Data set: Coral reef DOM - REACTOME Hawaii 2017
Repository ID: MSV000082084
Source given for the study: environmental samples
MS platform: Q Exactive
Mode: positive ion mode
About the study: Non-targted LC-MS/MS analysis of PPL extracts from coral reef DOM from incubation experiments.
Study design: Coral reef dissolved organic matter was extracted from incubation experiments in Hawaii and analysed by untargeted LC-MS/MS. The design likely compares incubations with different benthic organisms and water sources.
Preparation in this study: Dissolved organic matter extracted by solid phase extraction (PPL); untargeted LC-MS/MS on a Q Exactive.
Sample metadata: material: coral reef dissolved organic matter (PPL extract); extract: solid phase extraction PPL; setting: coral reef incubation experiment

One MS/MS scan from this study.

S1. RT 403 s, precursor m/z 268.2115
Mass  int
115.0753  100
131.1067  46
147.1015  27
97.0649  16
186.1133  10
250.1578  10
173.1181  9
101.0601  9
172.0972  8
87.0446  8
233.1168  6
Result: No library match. No formula scored well.
